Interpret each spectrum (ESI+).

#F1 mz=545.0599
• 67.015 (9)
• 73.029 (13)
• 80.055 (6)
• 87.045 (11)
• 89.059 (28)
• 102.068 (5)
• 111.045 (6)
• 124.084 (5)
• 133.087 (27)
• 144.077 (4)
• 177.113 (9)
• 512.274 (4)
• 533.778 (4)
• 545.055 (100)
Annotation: No formula scored well. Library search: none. Retention time: 13.0 min.

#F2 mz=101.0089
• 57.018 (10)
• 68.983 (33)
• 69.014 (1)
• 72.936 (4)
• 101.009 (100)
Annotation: Likely inorganic or metal-containing ion. This scan alone may not settle the call. Retention time: 13.0 min.

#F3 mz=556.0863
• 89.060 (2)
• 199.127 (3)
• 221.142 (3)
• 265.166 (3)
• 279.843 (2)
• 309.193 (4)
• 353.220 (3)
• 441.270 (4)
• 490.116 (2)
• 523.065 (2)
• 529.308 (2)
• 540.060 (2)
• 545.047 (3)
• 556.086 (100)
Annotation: No formula scored well. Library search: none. Retention time: 13.1 min.

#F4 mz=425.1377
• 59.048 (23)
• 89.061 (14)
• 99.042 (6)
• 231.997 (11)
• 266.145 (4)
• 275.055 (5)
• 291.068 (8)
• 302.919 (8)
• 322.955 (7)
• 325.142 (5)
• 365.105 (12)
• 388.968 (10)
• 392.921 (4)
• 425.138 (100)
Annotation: Tentative composition C22H26KO6+. Another ion of the same compound would help confirm this. Retention time: 13.3 min.

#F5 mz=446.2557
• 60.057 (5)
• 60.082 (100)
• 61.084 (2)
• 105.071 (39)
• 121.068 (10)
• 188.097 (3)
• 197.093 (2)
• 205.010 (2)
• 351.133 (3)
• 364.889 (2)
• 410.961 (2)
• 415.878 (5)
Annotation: No formula scored well. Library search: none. Retention time: 13.3 min.

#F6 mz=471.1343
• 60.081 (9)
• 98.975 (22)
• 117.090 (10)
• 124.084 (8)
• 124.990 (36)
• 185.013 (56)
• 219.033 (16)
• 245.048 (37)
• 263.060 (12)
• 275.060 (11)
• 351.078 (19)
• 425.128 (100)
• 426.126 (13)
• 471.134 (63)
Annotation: Mass differences fit CH2O2 to 425.128. Formula candidates: C22H23N4O6S+ 0.10. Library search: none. Retention time: 13.4 min.

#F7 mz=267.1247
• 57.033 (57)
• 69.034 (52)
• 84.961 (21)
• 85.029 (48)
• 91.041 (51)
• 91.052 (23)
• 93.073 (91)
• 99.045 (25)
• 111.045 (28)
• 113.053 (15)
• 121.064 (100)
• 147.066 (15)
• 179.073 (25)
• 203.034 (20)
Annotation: No formula scored well. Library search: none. Retention time: 13.4 min.

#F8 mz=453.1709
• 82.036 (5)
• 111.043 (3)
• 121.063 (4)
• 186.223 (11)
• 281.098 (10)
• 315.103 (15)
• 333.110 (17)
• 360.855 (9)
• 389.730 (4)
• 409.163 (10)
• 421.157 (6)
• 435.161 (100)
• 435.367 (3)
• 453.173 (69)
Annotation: Mass differences fit H2O to 435.161. Formula candidates: C21H29N2O7S+ 0.19. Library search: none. Retention time: 13.4 min.

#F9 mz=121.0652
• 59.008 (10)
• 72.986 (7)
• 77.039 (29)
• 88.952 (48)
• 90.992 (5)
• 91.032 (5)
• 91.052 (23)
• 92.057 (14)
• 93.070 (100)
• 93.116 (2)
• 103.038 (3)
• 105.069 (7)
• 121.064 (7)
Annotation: Tentative composition C8H9O+. This scan alone may not settle the call. Retention time: 13.4 min.
Peaks:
  77.039 C6H5+ (loss of C2H4O)
  93.070 C7H9+ (loss of CO)
  121.064 precursor

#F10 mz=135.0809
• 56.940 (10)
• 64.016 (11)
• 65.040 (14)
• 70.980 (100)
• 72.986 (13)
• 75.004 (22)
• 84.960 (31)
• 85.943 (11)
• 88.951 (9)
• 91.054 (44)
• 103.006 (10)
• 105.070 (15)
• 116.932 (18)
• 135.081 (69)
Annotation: Tentative composition C9H11O+. This scan alone may not settle the call. Some main peaks are unassigned, so the spectrum may be mixed. Retention time: 13.4 min.

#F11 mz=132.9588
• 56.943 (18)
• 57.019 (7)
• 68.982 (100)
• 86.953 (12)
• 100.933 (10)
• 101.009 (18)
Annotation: Likely inorganic or metal-containing ion. Retention time: 13.4 min.

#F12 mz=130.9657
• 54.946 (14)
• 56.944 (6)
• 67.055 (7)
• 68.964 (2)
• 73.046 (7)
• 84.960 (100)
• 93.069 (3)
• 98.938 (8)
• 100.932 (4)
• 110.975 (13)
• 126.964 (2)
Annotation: Likely inorganic or metal-containing ion. Retention time: 13.4 min.

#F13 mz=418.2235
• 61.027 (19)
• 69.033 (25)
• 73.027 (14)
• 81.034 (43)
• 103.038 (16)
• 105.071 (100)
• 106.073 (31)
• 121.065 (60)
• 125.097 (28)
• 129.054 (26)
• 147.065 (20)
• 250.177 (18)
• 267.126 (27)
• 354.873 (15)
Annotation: Tentative composition C23H32NO6+. This scan alone may not settle the call. Retention time: 13.4 min.
Peaks:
  69.033 C4H5O+
  81.034 C5H5O+
  103.038 C4H7O3+
  105.071 C8H9+
  121.065 C8H9O+
  125.097 C8H13O+
  129.054 C6H9O3+
  147.065 C6H11O4+

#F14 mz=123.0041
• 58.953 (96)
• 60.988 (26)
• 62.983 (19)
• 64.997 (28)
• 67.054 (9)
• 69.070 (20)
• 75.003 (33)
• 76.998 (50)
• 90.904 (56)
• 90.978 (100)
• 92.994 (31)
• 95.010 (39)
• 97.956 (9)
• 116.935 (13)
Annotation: Likely inorganic or metal-containing ion. This scan alone may not settle the call. Retention time: 13.4 min.

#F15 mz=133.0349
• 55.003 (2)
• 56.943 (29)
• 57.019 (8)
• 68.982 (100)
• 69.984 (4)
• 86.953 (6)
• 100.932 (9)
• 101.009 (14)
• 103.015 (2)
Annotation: Probably not a sample metabolite as such: magnesium adduct ion, MgC3H9O4+. Retention time: 13.4 min.

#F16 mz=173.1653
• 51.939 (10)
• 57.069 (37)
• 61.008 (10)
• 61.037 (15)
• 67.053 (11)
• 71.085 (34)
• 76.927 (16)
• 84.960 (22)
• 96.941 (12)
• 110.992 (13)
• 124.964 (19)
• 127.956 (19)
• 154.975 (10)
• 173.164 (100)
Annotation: Tentative composition C9H21N2O+. Retention time: 13.5 min.

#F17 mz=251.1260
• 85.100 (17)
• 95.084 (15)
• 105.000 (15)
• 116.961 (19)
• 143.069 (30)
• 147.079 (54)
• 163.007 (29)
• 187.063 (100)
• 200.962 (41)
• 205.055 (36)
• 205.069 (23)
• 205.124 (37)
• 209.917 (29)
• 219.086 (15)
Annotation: Tentative composition C10H15N6O2+. Retention time: 13.7 min.

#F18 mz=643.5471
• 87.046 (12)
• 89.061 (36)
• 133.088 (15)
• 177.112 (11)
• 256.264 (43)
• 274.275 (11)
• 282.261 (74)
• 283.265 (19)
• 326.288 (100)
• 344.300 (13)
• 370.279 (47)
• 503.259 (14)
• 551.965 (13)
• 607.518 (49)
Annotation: No formula scored well. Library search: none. Retention time: 13.8 min.

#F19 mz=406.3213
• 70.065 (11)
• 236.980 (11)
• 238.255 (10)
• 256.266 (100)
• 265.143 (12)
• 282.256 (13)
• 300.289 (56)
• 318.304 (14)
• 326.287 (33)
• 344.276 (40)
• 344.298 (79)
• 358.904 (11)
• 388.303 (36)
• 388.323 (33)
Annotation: No formula scored well. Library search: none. Retention time: 13.8 min.

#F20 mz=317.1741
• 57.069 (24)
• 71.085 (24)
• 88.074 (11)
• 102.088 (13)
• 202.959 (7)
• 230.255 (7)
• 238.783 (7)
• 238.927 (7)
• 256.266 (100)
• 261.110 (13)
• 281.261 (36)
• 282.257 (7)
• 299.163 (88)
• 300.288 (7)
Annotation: Tentative composition C17H26NaO4+. Another ion of the same compound would help confirm this. Retention time: 13.9 min.

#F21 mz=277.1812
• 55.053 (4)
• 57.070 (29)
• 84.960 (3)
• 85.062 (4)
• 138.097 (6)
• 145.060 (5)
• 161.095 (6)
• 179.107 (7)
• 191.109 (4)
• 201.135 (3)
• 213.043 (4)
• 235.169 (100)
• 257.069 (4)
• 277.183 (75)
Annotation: Mass differences fit C2H2O to 235.169. Formula candidates: C17H25O3+ 0.80. Under C17H25O3+: peaks explained: 235.169 C15H23O2+, 179.107 C11H15O2+, 161.095 C11H13O+, 57.070 C4H9+, 55.053 C4H7+. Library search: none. Retention time: 13.9 min.

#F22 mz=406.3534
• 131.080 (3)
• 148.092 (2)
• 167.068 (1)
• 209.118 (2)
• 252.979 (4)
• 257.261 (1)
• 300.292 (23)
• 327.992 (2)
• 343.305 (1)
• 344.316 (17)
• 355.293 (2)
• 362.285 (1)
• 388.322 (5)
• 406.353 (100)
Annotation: Tentatively CCCCCCCCCCCCN(CCOCCO)CCOCCOCCO or a related isomer (C22H47NO5, [M+H]+). This scan alone may not settle the call. Retention time: 13.9 min.
Peaks:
  300.292 C18H38NO2+
  344.316 C20H42NO3+ (loss of C2H6O2)
  406.353 precursor
Candidates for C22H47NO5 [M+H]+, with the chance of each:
  0.60 CCCCCCCCCCCCN(CCOCCO)CCOCCOCCO
  0.40 not listed

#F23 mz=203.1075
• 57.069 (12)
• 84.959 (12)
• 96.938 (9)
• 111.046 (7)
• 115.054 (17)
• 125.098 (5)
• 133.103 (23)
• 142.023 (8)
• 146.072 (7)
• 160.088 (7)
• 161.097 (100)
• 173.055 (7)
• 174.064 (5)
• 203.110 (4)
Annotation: Ion C13H15O2+, likely [M+H]+ of C13H14O2; structure open. Retention time: 13.9 min.
Peaks:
  57.069 C4H9+
  115.054 C9H7+ (loss of C4H8O2)
  161.097 C11H13O+ (loss of C2H2O)
Candidates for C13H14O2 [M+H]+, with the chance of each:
  0.36 octadecanoyl-[ACP], C=C(C)C1Cc2cc(C(C)=O)ccc2O1
  0.64 not listed

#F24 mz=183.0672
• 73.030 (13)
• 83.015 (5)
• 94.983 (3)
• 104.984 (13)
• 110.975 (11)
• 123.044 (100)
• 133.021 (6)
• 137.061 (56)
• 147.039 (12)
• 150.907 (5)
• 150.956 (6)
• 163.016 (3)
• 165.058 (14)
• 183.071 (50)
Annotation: Mass differences fit CH2O2 to 137.061. Formula candidates: C9H11O4+ 0.63. Top candidate: [M+H]+ of C9H10O4. Under C9H11O4+: fragment formulas: 137.061 C8H9O2+, 123.044 C7H7O2+. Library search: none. Retention time: 13.9 min.

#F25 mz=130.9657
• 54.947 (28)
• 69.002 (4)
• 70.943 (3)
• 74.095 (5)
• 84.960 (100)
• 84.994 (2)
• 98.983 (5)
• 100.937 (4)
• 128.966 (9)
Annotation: Likely inorganic or metal-containing ion. Retention time: 13.9 min.

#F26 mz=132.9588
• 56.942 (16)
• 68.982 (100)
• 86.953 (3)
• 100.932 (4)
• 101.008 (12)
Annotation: Likely inorganic or metal-containing ion. Retention time: 13.9 min.

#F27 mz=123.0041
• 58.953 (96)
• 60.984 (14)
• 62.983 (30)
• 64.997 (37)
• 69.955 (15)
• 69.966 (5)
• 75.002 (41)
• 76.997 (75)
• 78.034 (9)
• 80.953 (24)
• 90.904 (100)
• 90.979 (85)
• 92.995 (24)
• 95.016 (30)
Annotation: Likely inorganic or metal-containing ion. This scan alone may not settle the call. Retention time: 13.9 min.

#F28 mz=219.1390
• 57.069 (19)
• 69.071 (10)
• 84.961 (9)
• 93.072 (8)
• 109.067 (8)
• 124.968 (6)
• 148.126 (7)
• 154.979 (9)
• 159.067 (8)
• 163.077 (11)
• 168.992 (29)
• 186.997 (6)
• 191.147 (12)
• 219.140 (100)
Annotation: Ion C14H19O2+, likely [M+H]+ of C14H18O2; structure open. Retention time: 14.0 min.

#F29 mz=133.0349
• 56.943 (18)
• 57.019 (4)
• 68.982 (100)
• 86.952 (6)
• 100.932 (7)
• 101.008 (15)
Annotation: Probably not a sample metabolite as such: magnesium adduct ion, MgC3H9O4+. Retention time: 14.0 min.

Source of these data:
Species: Mus musculus
MS platform: 6545 Q-TOF LC/MS
Health: ARDS (acute respiratory distress syndrome)
Material: bronchoalveolar lavage fluid
Latitude and longitude as deposited: 40.00 N, 83.02 W
Treatment: LPS, no vesicle treatment
Extract: chloroform-methanol-water (1:3:1)
Project: Untargeted metabolomics of mice BALF (treatment of ARDS with EVs)
